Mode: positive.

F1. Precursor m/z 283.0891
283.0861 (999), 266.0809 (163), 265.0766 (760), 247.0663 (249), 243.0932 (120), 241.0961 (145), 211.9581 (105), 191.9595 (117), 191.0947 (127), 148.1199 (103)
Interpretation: Neutral losses: H2O to 265.0766, 2 H2O to 247.0663. Formula: undetermined. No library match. Retention time: 2.8 min.

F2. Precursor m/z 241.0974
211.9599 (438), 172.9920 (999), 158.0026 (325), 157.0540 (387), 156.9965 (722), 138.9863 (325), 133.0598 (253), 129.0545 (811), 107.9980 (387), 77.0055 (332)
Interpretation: Formula: undetermined. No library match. Retention time: 2.7 min.

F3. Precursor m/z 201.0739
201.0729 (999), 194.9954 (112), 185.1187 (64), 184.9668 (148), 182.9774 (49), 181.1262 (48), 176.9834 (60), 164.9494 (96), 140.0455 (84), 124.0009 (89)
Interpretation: Likely inorganic or metal-containing ion. This scan alone may not settle the call. Retention time: 2.7 min.

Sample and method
Acquired on: maXis
Method: C18 reverse phase, ESI positive, maXis
Run type: blank
Study: Shiseido skin samples
